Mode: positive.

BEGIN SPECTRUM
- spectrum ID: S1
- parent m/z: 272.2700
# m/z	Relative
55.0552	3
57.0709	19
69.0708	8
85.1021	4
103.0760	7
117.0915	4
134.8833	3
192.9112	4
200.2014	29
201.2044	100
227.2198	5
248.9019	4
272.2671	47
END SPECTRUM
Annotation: Fragments with one fitting formula: 69.0708 C5H9+. No formula scored well. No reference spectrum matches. tR 41.9 min.

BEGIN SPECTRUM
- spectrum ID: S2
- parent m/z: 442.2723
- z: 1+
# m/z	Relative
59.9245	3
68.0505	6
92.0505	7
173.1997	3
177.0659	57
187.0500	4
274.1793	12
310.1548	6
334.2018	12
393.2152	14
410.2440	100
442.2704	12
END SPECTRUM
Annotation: Tentative composition C25H36N3O4+. This spectrum alone may not be enough to confirm it. tR 42.0 min.

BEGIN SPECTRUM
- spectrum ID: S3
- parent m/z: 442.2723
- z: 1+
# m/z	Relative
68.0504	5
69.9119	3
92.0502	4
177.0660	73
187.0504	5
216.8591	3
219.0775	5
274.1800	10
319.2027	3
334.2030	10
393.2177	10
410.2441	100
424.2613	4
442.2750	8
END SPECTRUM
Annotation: Tentative composition C25H36N3O4+. This ion alone may not settle the call. tR 41.9 min.

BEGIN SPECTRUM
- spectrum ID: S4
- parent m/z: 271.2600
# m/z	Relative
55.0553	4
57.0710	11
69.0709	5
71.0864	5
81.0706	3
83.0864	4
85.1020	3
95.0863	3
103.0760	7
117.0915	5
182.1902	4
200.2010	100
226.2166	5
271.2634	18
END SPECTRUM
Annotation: Fragments with one fitting formula: 71.0864 C5H11+. No formula scored well. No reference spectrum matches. tR 41.9 min.

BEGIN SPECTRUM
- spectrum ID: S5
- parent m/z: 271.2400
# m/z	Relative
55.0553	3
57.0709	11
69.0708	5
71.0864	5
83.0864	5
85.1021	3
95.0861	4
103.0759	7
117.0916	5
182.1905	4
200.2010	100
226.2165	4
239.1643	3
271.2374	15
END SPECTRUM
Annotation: Fragments with one fitting formula: 103.0759 C5H11O2+, 71.0864 C5H11+, 69.0708 C5H9+. No formula scored well. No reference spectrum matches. tR 41.9 min.

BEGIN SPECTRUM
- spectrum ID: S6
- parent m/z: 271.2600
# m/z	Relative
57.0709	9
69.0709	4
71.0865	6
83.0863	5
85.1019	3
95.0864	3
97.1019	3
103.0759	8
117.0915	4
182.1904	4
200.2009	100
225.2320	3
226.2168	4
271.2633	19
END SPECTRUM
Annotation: Fragments with one fitting formula: 71.0865 C5H11+. No formula scored well. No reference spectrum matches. tR 41.9 min.

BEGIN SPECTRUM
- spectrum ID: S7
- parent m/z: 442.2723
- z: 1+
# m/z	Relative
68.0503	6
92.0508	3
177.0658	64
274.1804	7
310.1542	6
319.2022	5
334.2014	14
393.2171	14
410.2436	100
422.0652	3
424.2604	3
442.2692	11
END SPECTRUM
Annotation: Tentative composition C25H36N3O4+. This ion alone may not settle the call. tR 41.9 min.

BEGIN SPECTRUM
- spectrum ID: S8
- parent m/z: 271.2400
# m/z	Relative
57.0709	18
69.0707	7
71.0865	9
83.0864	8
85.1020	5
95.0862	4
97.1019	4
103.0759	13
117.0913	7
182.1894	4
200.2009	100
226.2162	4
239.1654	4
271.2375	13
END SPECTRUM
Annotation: Fragments with one fitting formula: 117.0913 C6H13O2+, 103.0759 C5H11O2+, 85.1020 C6H13+, 83.0864 C6H11+, 69.0707 C5H9+. No formula scored well. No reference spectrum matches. tR 41.9 min.

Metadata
Organism or sample type: Streptomyces coelicolor
Instrument: Diones UltiMate 3000
Preparation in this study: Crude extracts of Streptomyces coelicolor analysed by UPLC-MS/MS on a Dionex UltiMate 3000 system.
Data set: Streptomyces data August 2019
Keywords: Streptomyces
